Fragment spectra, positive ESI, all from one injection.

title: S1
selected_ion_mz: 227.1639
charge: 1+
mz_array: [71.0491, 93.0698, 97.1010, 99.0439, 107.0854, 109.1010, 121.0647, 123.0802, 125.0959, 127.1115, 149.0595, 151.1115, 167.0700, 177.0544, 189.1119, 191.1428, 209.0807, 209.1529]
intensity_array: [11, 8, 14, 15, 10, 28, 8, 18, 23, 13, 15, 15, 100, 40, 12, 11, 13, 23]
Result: C13H23O3+; most likely C13H22O3 as [M+H]+. No structure assigned. tR 277 s.

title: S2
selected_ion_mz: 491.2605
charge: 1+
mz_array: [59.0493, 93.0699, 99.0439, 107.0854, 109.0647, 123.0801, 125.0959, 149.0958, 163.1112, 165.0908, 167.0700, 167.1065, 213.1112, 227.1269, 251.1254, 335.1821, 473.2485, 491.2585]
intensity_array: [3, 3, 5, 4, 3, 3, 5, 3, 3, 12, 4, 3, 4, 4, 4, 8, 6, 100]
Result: C25H40NaO8+; most likely C25H40O8 as [M+Na]+. No structure assigned. (p = 0.78). tR 278 s.
Fragment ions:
491.2585 = C25H40NaO8+ (precursor)
335.1821 = C17H28NaO5+
251.1254 = C12H20NaO4+
227.1269 = C12H19O4+
213.1112 = C11H17O4+
167.1065 = C10H15O2+
167.0700 = C9H11O3+
165.0908 = C10H13O2+
163.1112 = C11H15O+
149.0958 = C10H13O+
109.0647 = C7H9O+
107.0854 = C8H11+
99.0439 = C5H7O2+
93.0699 = C7H9+
59.0493 = C3H7O+

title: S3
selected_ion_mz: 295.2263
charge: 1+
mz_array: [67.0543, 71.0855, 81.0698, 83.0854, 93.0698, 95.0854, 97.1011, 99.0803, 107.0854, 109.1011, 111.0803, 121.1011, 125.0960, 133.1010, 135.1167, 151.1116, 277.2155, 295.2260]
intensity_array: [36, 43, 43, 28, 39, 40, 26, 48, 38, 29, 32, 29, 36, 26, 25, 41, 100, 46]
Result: C18H31O3+; most likely C18H30O3 as [M+H]+. No structure assigned. Likely class: Fatty Acyls. (p = 0.95). tR 277 s.
Fragment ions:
295.2260 = C18H31O3+ (precursor)
277.2155 = C18H29O2+ loss of H2O
151.1116 = C10H15O+
135.1167 = C10H15+
133.1010 = C10H13+
111.0803 = C7H11O+
109.1011 = C8H13+
107.0854 = C8H11+
99.0803 = C6H11O+
97.1011 = C7H13+
95.0854 = C7H11+
93.0698 = C7H9+
83.0854 = C6H11+
81.0698 = C6H9+
71.0855 = C5H11+
67.0543 = C5H7+

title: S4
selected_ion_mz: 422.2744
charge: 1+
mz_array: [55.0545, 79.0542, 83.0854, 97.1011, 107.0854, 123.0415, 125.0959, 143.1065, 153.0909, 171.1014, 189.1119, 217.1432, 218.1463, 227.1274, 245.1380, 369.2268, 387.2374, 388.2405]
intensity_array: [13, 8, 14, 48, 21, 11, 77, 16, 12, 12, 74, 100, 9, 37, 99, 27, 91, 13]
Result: Best ion formula, uncertain: C20H40NO8+. tR 276 s.
Fragment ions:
387.2374 = C20H35O7+ loss of H2O + NH3
369.2268 = C20H33O6+ loss of 2 H2O + NH3
245.1380 = C12H21O5+
227.1274 = C12H19O4+
217.1432 = C11H21O4+
189.1119 = C9H17O4+
171.1014 = C9H15O3+
153.0909 = C9H13O2+
143.1065 = C8H15O2+
107.0854 = C8H11+
97.1011 = C7H13+
83.0854 = C6H11+
79.0542 = C6H7+
55.0545 = C4H7+

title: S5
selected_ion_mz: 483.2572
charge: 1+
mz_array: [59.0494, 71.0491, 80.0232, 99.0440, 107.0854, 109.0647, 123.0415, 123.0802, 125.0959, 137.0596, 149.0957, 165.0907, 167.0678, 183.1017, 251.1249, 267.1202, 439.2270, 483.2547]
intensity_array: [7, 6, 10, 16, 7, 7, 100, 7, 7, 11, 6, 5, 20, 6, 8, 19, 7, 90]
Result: Best ion formula, uncertain: C23H40NaO9+. (p = 0.59). tR 283 s.
Fragment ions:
483.2547 = C23H40NaO9+ (precursor)
267.1202 = C12H20NaO5+
251.1249 = C12H20NaO4+
183.1017 = C10H15O3+
167.0678 = C7H12NaO3+
165.0907 = C10H13O2+
149.0957 = C10H13O+
137.0596 = C8H9O2+
123.0415 = C5H8NaO2+
109.0647 = C7H9O+
107.0854 = C8H11+
99.0440 = C5H7O2+
71.0491 = C4H7O+
59.0494 = C3H7O+

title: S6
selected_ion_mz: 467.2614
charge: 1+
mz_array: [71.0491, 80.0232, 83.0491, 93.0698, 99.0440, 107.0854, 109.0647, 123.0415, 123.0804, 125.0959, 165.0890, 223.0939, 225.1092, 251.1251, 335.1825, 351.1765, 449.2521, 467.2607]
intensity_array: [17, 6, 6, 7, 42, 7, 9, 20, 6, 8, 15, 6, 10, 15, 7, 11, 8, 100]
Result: Best ion formula, uncertain: C23H40NaO8+. This ion alone may not settle the call. (p = 0.67). tR 285 s.
Fragment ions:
467.2607 = C23H40NaO8+ (precursor)
351.1765 = C17H28NaO6+
335.1825 = C17H28NaO5+
251.1251 = C12H20NaO4+
225.1092 = C10H18NaO4+
223.0939 = C10H16NaO4+
165.0890 = C8H14NaO2+
123.0415 = C5H8NaO2+
109.0647 = C7H9O+
107.0854 = C8H11+
99.0440 = C5H7O2+
93.0698 = C7H9+
83.0491 = C5H7O+
71.0491 = C4H7O+

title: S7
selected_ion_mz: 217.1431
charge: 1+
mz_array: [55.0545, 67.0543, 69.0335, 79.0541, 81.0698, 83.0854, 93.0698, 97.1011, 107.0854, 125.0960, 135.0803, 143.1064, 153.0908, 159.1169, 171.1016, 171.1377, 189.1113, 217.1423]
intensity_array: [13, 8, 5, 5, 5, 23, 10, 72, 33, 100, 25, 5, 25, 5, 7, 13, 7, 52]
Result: Tentatively azelaic acid monoethyl ester, CCOC(=O)CCCCCCCC(=O)O (C11H20O4, [M+H]+). (p = 0.54). tR 286 s.
Structure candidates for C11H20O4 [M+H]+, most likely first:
azelaic acid monoethyl ester, CCOC(=O)CCCCCCCC(=O)O (0.54)
Undecanedioic acid, O=C(O)CCCCCCCCCC(=O)O (0.03)
other (0.43)
Fragment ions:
217.1423 = C11H21O4+ (precursor)
189.1113 = C9H17O4+ loss of C2H4
171.1377 = C10H19O2+ loss of CH2O2
171.1016 = C9H15O3+ loss of C2H6O
153.0908 = C9H13O2+ loss of C2H8O2
143.1064 = C8H15O2+ loss of C3H6O2
135.0803 = C9H11O+ loss of C2H10O3
107.0854 = C8H11+
97.1011 = C7H13+
93.0698 = C7H9+
83.0854 = C6H11+
81.0698 = C6H9+
79.0541 = C6H7+
69.0335 = C4H5O+
67.0543 = C5H7+
55.0545 = C4H7+

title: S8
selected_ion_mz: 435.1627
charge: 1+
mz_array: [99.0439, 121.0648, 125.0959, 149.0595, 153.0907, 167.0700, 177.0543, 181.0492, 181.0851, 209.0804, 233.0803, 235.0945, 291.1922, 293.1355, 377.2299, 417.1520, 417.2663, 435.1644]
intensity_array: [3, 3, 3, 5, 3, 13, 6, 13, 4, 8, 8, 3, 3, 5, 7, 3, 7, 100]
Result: Losses from the precursor: H2O to 417.1520. Low-mass fragments fit 121.0648 C8H9O+, 99.0439 C5H7O2+. Candidate ion formulas, none certain: C20H28NaO9+, score 0.09. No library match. tR 283 s.

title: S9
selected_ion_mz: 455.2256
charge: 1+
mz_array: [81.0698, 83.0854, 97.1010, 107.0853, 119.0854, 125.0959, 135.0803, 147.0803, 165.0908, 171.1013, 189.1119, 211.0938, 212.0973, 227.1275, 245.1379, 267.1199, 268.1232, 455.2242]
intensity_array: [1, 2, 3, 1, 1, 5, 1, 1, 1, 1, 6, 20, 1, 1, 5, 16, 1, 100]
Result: Best ion formula, uncertain: C21H36NaO9+. tR 285 s.
Fragment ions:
455.2242 = C21H36NaO9+ (precursor)
267.1199 = C12H20NaO5+
245.1379 = C12H21O5+
227.1275 = C12H19O4+
211.0938 = C9H16NaO4+
189.1119 = C9H17O4+
171.1013 = C9H15O3+
165.0908 = C10H13O2+
119.0854 = C9H11+
107.0853 = C8H11+
97.1010 = C7H13+
83.0854 = C6H11+
81.0698 = C6H9+

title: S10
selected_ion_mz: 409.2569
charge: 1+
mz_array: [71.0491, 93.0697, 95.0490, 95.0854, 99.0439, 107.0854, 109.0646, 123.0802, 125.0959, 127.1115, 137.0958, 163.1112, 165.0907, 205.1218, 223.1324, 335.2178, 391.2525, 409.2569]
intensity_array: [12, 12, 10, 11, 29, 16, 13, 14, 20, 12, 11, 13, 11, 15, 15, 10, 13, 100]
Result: Low-mass fragments fit 165.0907 C10H13O2+, 163.1112 C11H15O+, 137.0958 C9H13O+, 127.1115 C8H15O+, 109.0646 C7H9O+, 107.0854 C8H11+, 99.0439 C5H7O2+, 95.0854 C7H11+, 95.0490 C6H7O+, 93.0697 C7H9+, 71.0491 C4H7O+. Candidate ion formulas, none certain: C23H37O6+, score 0.26. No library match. tR 282 s.

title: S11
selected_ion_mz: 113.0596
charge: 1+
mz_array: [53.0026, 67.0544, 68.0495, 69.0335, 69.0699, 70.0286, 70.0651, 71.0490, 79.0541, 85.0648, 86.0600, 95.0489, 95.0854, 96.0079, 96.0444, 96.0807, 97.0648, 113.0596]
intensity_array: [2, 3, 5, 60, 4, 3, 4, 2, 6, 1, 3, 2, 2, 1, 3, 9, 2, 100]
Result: Tentatively (Hydroxyethyl)methacrylate, C=C(C)C(=O)OCCO (C6H10O3, [M+H-H2O]+). (p = 0.66). tR 285 s.
Structure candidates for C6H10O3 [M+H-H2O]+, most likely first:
(Hydroxyethyl)methacrylate, C=C(C)C(=O)OCCO (0.66)
other (0.34)
Fragment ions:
113.0596 = C6H9O2+ (precursor)
95.0489 = C6H7O+ loss of H2O
69.0699 = C5H9+ loss of CO2
69.0335 = C4H5O+ loss of C2H4O
67.0544 = C5H7+ loss of CH2O2

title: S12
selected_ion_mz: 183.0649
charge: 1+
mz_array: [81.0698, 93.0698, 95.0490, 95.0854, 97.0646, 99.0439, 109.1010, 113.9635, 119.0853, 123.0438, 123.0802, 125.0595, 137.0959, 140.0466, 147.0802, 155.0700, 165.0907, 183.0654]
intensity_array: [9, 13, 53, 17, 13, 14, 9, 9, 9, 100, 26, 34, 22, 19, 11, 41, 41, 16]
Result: [M+H]+ of C9H10O4; probably Syringaldehyde, COc1cc(C=O)cc(OC)c1O or a near isomer. (p = 0.80). tR 279 s.
Structure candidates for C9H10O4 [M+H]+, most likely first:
Syringaldehyde, COc1cc(C=O)cc(OC)c1O (0.44)
other (0.56)
Fragment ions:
183.0654 = C9H11O4+ (precursor)
155.0700 = C8H11O3+ loss of CO
140.0466 = C7H8O3+•
125.0595 = C7H9O2+ loss of C2H2O2
123.0438 = C7H7O2+ loss of C2H4O2
99.0439 = C5H7O2+ loss of C4H4O2
97.0646 = C6H9O+ loss of C3H2O3
95.0854 = C7H11+ loss of C2O4
95.0490 = C6H7O+ loss of C3H4O3
93.0698 = C7H9+ loss of C2H2O4
81.0698 = C6H9+

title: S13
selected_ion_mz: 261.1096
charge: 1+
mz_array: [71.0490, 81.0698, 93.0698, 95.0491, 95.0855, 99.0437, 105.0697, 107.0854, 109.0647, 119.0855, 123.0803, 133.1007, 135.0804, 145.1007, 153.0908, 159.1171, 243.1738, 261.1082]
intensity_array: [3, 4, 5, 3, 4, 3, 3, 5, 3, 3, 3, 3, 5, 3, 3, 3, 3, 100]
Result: C13H18NaO4+; most likely C13H18O4 as [M+Na]+. No structure assigned. This scan alone may not settle the call. (p = 0.73). tR 285 s.
Fragment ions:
261.1082 = C13H18NaO4+ (precursor)
159.1171 = C12H15+
153.0908 = C9H13O2+
145.1007 = C11H13+
135.0804 = C9H11O+
133.1007 = C10H13+
119.0855 = C9H11+
109.0647 = C7H9O+
107.0854 = C8H11+
105.0697 = C8H9+
99.0437 = C5H7O2+
95.0855 = C7H11+
95.0491 = C6H7O+
93.0698 = C7H9+
81.0698 = C6H9+
71.0490 = C4H7O+

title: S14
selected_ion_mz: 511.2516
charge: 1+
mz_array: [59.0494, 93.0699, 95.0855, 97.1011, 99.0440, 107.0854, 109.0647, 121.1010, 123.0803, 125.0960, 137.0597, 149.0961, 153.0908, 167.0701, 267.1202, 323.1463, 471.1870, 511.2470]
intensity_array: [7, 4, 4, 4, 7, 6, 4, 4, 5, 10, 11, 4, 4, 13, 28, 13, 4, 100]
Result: Low-mass fragments fit 167.0701 C9H11O3+, 153.0908 C9H13O2+, 149.0961 C10H13O+, 137.0597 C8H9O2+, 109.0647 C7H9O+, 107.0854 C8H11+, 99.0440 C5H7O2+, 97.1011 C7H13+, 95.0855 C7H11+, 93.0699 C7H9+, 59.0494 C3H7O+. Candidate ion formulas, none certain: C24H40NaO10+, score 0.10. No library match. tR 288 s.

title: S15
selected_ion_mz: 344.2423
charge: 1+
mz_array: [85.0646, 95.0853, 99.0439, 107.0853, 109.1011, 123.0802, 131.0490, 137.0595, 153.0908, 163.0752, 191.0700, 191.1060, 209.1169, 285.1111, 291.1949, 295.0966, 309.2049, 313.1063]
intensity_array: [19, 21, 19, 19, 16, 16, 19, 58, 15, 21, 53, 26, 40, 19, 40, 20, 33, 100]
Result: C18H34NO5+; most likely C18H30O5 as [M+NH4]+. No structure assigned. (p = 0.91). tR 280 s.
Fragment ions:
309.2049 = C18H29O4+ loss of H2O + NH3
291.1949 = C18H27O3+ loss of 2 H2O + NH3
163.0752 = C10H11O2+
153.0908 = C9H13O2+
137.0595 = C8H9O2+
131.0490 = C9H7O+
109.1011 = C8H13+
107.0853 = C8H11+
99.0439 = C5H7O2+
95.0853 = C7H11+
85.0646 = C5H9O+

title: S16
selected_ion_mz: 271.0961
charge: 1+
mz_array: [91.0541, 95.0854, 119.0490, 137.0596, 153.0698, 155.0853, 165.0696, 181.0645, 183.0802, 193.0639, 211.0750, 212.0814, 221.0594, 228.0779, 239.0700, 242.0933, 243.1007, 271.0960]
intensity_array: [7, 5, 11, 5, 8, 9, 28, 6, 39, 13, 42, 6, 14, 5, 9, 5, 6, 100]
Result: Tentatively COc1cc(C=Cc2ccc(O)c(C=O)c2)ccc1O or a related isomer (C16H14O4, [M+H]+). Likely class: Stilbenes. (p = 0.51). tR 282 s.
Structure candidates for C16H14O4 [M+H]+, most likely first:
COc1cc(C=Cc2ccc(O)c(C=O)c2)ccc1O (0.12)
COc1cc(C=Cc2ccc(O)cc2)cc(C=O)c1O (in silico) (0.05)
other (0.83)
Fragment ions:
271.0960 = C16H15O4+ (precursor)
243.1007 = C15H15O3+ loss of CO
242.0933 = C15H14O3+•
239.0700 = C15H11O3+ loss of CH4O
228.0779 = C14H12O3+•
221.0594 = C15H9O2+ loss of CH6O2
211.0750 = C14H11O2+ loss of C2H4O2
193.0639 = C14H9O+ loss of C2H6O3
183.0802 = C13H11O+ loss of C3H4O3
181.0645 = C13H9O+ loss of C3H6O3
165.0696 = C13H9+
155.0853 = C12H11+
153.0698 = C12H9+
137.0596 = C8H9O2+
119.0490 = C8H7O+
91.0541 = C7H7+

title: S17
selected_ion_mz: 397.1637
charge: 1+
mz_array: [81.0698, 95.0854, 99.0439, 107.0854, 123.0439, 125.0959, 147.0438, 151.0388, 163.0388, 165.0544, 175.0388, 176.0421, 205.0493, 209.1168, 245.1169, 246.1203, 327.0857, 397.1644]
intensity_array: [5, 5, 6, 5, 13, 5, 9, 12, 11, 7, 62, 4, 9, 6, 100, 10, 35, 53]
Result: Best ion formula, uncertain: C23H25O6+. (p = 0.68). tR 284 s.
Fragment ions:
397.1644 = C23H25O6+ (precursor)
327.0857 = C18H15O6+ loss of C5H10
245.1169 = C15H17O3+
209.1168 = C12H17O3+
205.0493 = C11H9O4+
175.0388 = C10H7O3+
165.0544 = C9H9O3+
163.0388 = C9H7O3+
151.0388 = C8H7O3+
147.0438 = C9H7O2+
123.0439 = C7H7O2+
107.0854 = C8H11+
99.0439 = C5H7O2+
95.0854 = C7H11+
81.0698 = C6H9+

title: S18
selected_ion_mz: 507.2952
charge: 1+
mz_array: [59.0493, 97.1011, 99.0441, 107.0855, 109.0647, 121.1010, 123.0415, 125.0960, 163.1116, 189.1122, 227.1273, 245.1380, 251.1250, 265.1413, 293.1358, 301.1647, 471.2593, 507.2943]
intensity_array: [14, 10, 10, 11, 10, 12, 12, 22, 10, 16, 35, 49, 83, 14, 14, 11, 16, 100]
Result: Low-mass fragments fit 163.1116 C11H15O+, 109.0647 C7H9O+, 107.0855 C8H11+, 99.0441 C5H7O2+, 97.1011 C7H13+, 59.0493 C3H7O+. Formula: undetermined. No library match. tR 287 s.

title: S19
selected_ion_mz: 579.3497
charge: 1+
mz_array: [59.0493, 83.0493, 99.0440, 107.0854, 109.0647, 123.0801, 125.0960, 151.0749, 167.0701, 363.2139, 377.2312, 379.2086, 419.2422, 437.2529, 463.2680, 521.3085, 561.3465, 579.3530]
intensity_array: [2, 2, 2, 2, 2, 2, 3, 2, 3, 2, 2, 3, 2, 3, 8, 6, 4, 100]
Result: Low-mass fragments fit 167.0701 C9H11O3+, 109.0647 C7H9O+, 107.0854 C8H11+, 99.0440 C5H7O2+, 83.0493 C5H7O+, 59.0493 C3H7O+. Formula: undetermined. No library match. tR 284 s.

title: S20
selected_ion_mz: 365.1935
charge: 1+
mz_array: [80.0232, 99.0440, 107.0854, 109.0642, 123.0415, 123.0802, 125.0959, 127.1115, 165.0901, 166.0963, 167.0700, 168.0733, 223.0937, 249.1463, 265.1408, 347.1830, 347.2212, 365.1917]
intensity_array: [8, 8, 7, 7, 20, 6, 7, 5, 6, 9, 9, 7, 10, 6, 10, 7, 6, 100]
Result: Best ion formula, uncertain: C18H30NaO6+. This scan alone may not settle the call. (p = 0.77). tR 280 s.
Fragment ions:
365.1917 = C18H30NaO6+ (precursor)
347.1830 = C18H28NaO5+ loss of H2O
265.1408 = C13H22NaO4+
249.1463 = C13H22NaO3+
223.0937 = C10H16NaO4+
167.0700 = C9H11O3+
165.0901 = C10H13O2+
127.1115 = C8H15O+
123.0415 = C5H8NaO2+
109.0642 = C7H9O+
107.0854 = C8H11+
99.0440 = C5H7O2+

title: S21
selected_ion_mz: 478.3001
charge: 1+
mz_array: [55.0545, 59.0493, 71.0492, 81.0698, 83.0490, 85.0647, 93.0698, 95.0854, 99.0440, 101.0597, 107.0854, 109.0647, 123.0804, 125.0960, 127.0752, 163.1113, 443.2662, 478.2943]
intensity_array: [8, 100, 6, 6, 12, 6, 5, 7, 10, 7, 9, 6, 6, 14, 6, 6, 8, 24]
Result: C23H44NO9+; most likely C23H40O9 as [M+NH4]+. No structure assigned. (p = 0.87). tR 287 s.
Fragment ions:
163.1113 = C11H15O+
127.0752 = C7H11O2+
109.0647 = C7H9O+
107.0854 = C8H11+
101.0597 = C5H9O2+
99.0440 = C5H7O2+
95.0854 = C7H11+
93.0698 = C7H9+
85.0647 = C5H9O+
83.0490 = C5H7O+
81.0698 = C6H9+
71.0492 = C4H7O+
59.0493 = C3H7O+
55.0545 = C4H7+

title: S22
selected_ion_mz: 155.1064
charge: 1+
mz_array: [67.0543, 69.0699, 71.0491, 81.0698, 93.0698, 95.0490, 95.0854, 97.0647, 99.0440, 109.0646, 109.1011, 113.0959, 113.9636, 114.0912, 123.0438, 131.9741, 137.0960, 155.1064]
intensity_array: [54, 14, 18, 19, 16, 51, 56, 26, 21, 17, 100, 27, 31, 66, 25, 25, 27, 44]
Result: C9H15O2+; most likely C9H14O2 as [M+H]+. No structure assigned. (p = 0.79). tR 286 s.
Structure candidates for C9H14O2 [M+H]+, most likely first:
5-pent-1-enyloxolan-2-one, CCCC=CC1CCC(=O)O1 (0.20)
other (0.80)
Fragment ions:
155.1064 = C9H15O2+ (precursor)
137.0960 = C9H13O+ loss of H2O
113.0959 = C7H13O+ loss of C2H2O
109.1011 = C8H13+ loss of CH2O2
109.0646 = C7H9O+ loss of C2H6O
99.0440 = C5H7O2+ loss of C4H8
97.0647 = C6H9O+ loss of C3H6O
95.0854 = C7H11+ loss of C2H4O2
95.0490 = C6H7O+ loss of C3H8O
93.0698 = C7H9+ loss of C2H6O2
81.0698 = C6H9+ loss of C3H6O2
71.0491 = C4H7O+ loss of C5H8O
69.0699 = C5H9+ loss of C4H6O2
67.0543 = C5H7+ loss of C4H8O2

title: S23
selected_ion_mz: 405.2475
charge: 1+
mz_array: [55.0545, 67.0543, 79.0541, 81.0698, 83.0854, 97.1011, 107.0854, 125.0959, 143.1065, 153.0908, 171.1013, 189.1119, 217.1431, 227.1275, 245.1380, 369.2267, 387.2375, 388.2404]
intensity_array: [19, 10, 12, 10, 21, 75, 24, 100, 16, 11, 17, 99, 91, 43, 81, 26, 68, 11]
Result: Best ion formula, uncertain: C20H37O8+. tR 276 s.
Fragment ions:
387.2375 = C20H35O7+ loss of H2O
369.2267 = C20H33O6+ loss of 2 H2O
245.1380 = C12H21O5+
227.1275 = C12H19O4+
217.1431 = C11H21O4+
189.1119 = C9H17O4+
171.1013 = C9H15O3+
153.0908 = C9H13O2+
143.1065 = C8H15O2+
107.0854 = C8H11+
97.1011 = C7H13+
83.0854 = C6H11+
81.0698 = C6H9+
79.0541 = C6H7+
67.0543 = C5H7+
55.0545 = C4H7+

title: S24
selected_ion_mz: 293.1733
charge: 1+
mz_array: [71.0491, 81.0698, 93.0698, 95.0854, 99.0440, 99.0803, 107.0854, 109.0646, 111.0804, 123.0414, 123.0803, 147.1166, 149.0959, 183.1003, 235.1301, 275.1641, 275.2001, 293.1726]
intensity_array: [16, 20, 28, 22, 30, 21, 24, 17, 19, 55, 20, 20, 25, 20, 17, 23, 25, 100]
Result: Losses from the precursor: C6H10O4 to 147.1166. Low-mass fragments fit 149.0959 C10H13O+, 147.1166 C11H15+, 111.0804 C7H11O+, 109.0646 C7H9O+, 107.0854 C8H11+, 99.0803 C6H11O+, 99.0440 C5H7O2+, 95.0854 C7H11+, 93.0698 C7H9+, 81.0698 C6H9+, 71.0491 C4H7O+. Formula: undetermined. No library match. tR 288 s.

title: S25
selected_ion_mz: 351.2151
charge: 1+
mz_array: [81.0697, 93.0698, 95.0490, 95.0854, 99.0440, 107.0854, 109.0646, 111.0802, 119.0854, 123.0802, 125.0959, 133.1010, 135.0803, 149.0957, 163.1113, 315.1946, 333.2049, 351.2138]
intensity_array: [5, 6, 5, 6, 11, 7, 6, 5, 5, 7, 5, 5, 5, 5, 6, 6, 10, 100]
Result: Losses from the precursor: H2O to 333.2049, 2 H2O to 315.1946. Candidate ion formulas, none certain: C20H31O5+, score 0.89. If C20H31O5+: main product ions: 333.2049 C20H29O4+, 315.1946 C20H27O3+, 163.1113 C11H15O+, 149.0957 C10H13O+, 135.0803 C9H11O+, 133.1010 C10H13+, 119.0854 C9H11+, 111.0802 C7H11O+, 109.0646 C7H9O+, 107.0854 C8H11+, 99.0440 C5H7O2+, 95.0854 C7H11+, 95.0490 C6H7O+, 93.0698 C7H9+, 81.0697 C6H9+. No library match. tR 287 s.

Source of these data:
Source given for the study: built environment
MS platform: Q Exactive
Study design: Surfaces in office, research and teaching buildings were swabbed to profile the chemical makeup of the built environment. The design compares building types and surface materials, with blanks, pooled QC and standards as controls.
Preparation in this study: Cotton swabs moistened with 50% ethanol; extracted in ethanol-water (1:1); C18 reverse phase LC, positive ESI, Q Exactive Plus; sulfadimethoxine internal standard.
Extract: 50% ethanol
Method: C18 positive ESI Q Exactive Plus
Dataset: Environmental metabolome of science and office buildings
